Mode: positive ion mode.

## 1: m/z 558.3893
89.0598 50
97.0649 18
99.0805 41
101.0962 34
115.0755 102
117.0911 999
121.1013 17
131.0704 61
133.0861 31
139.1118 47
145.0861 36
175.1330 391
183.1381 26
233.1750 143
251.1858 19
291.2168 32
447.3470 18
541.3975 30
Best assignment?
Fragments with one fitting formula: 131.0704 C6H11O3+, 117.0911 C6H13O2+, 115.0755 C6H11O2+. It comes off at 8.4 min.

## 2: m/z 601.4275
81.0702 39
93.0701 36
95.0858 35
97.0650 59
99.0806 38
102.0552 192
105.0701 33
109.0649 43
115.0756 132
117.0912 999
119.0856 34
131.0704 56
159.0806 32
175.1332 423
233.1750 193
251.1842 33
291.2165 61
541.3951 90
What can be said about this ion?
Fragments with one fitting formula: 131.0704 C6H11O3+, 117.0912 C6H13O2+, 115.0756 C6H11O2+, 102.0552 C4H8NO2+, 97.0650 C6H9O+. It comes off at 8.6 min.

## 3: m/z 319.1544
95.0857 373 C7H11+
107.0856 374 C8H11+
109.1013 535 C8H13+
121.1012 369 C9H13+ (loss of C9H10O5)
137.0962 412 C9H13O+ (loss of C9H10O4)
145.1013 371 C11H13+ (loss of C7H10O5)
171.1169 412 C13H15+ (loss of C5H8O5)
199.1118 403 C14H15O+ (loss of C4H8O4)
203.1068 405 C13H15O2+ (loss of C5H8O3)
213.1277 381 C15H17O+ (loss of C3H6O4)
255.1743 417
259.1696 353
273.1854 714
287.1283 633 C17H19O4+ (loss of CH4O)
287.1648 741
301.1800 886
301.2164 419
319.1527 999 C18H23O5+ precursor
Identity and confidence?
Ion formula C18H23O5+; adduct and structure open. It comes off at 9.4 min.

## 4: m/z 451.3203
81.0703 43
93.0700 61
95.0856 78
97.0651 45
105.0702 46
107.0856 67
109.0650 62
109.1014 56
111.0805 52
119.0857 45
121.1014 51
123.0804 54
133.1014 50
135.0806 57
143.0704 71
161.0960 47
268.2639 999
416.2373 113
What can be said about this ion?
Fragments with one fitting formula: 143.0704 C7H11O3+, 135.0806 C9H11O+, 133.1014 C10H13+, 123.0804 C8H11O+, 121.1014 C9H13+, 111.0805 C7H11O+, 109.1014 C8H13+, 109.0650 C7H9O+, 107.0856 C8H11+, 95.0856 C7H11+, 93.0700 C7H9+. Candidate ion formulas, none certain: C22H47N2O5S+ (score 0.15, explains 94%). It comes off at 9.6 min.

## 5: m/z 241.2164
81.0702 250 C6H9+ (loss of C9H20O2)
83.0858 482 C6H11+ (loss of C9H18O2)
95.0856 636 C7H11+ (loss of C8H18O2)
97.1013 174 C7H13+ (loss of C8H16O2)
99.0805 150 C6H11O+ (loss of C9H18O)
107.0857 289 C8H11+ (loss of C7H18O2)
109.1013 995 C8H13+ (loss of C7H16O2)
121.1013 394 C9H13+ (loss of C6H16O2)
123.1169 568 C9H15+ (loss of C6H14O2)
135.1169 357
137.1326 178 C10H17+ (loss of C5H12O2)
149.1327 445
151.1483 224 C11H19+ (loss of C4H10O2)
163.1484 209 C12H19+ (loss of C3H10O2)
165.1640 252 C12H21+ (loss of C3H8O2)
200.2011 999
205.1954 490 C15H25+ (loss of 2 H2O)
241.2163 251 C15H29O2+ precursor
Best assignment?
Ion C15H29O2+, likely [M+H]+ of C15H28O2; structure open. It comes off at 10.2 min.

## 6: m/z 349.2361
83.0858 16
85.1014 186 C6H13+
87.0442 12
89.0599 999
95.0857 13
97.1014 26
99.1169 17
107.0704 70 C4H11O3+
130.0864 22
133.0861 363
151.0967 63 C6H15O4+ (loss of C13H19Na)
155.1795 10
177.1124 61
195.1229 224
243.2323 11
349.2354 144 C19H34NaO4+ precursor
Best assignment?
Tentative composition C19H34NaO4+. It comes off at 10.7 min.

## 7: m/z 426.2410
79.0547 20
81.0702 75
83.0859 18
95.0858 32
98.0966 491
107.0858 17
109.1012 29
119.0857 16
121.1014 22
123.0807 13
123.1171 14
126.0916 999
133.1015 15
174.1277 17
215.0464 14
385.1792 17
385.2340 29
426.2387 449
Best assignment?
Candidate ion formulas, none certain: C22H37NO5P+ (score 0.65, explains 93%). The first would be C22H36NO5P as [M+H]+. Assuming C22H37NO5P+: fragments: 126.0916 C7H12NO+, 98.0966 C6H12N+, 81.0702 C6H9+. It comes off at 10.8 min.

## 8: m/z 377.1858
81.0702 38 C6H9+
93.0701 33 C7H9+
95.0856 73 C7H11+
97.1013 25 C7H13+
107.0857 50 C8H11+
109.0650 36 C7H9O+
109.1013 62 C8H13+
111.0807 27 C7H11O+
119.0857 33 C9H11+
121.1013 45 C9H13+
123.0805 39 C8H11O+
123.1172 26 C9H15+
133.1012 45 C10H13+
145.1007 26 C11H13+
147.1173 25 C11H15+
163.1118 26 C11H15O+
297.3347 40
377.1852 999 C19H31NaO4P+ precursor
Which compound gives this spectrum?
Ion C19H31NaO4P+, likely [M+Na]+ of C19H31O4P; structure open. Likely class: Organic phosphoric acids and derivatives. This ion alone may not settle the call. It comes off at 10.8 min.

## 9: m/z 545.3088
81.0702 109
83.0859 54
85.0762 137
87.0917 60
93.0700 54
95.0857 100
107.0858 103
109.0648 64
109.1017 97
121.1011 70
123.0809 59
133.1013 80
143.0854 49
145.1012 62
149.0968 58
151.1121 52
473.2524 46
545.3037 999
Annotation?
Fragments with one fitting formula: 151.1121 C10H15O+, 145.1012 C11H13+, 143.0854 C11H11+, 133.1013 C10H13+, 123.0809 C8H11O+, 121.1011 C9H13+, 109.1017 C8H13+, 109.0648 C7H9O+, 107.0858 C8H11+, 95.0857 C7H11+, 93.0700 C7H9+, 87.0917 C4H11N2+, 85.0762 C4H9N2+, 83.0859 C6H11+, 81.0702 C6H9+. It comes off at 11.1 min.

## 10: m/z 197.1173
93.0702 139 C7H9+ (loss of C4H8O3)
95.0856 203 C7H11+ (loss of C4H6O3)
107.0856 383 C8H11+ (loss of C3H6O3)
109.0650 195 C7H9O+ (loss of C4H8O2)
109.1013 240 C8H13+ (loss of C3H4O3)
113.9639 163
119.0857 129 C9H11+ (loss of C2H6O3)
123.0805 204 C8H11O+ (loss of C3H6O2)
133.1014 445 C10H13+ (loss of CH2O2 + H2O)
135.1169 416 C10H15+ (loss of CH2O3)
137.0600 259 C8H9O2+ (loss of C3H8O)
137.0963 313 C9H13O+ (loss of C2H4O2)
139.0757 151 C8H11O2+ (loss of C3H6O)
151.0757 158 C9H11O2+ (loss of C2H6O)
151.1119 184 C10H15O+ (loss of CH2O2)
161.0963 338 C11H13O+ (loss of 2 H2O)
179.1068 999 C11H15O2+ (loss of H2O)
197.1172 944 C11H17O3+ precursor
Which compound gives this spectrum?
Likely Loliolide, CC1(C)CC(O)CC2(C)OC(=O)C=C12 or a close isomer (C11H16O3, [M+H]+). Likely class: Benzofurans. It comes off at 14.6 min.
Ranked candidates for C11H16O3 [M+H]+: Loliolide, CC1(C)CC(O)CC2(C)OC(=O)C=C12: 41%; something else: 59%

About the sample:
Source given for the study: environmental samples
Acquired on: Q Exactive
Sample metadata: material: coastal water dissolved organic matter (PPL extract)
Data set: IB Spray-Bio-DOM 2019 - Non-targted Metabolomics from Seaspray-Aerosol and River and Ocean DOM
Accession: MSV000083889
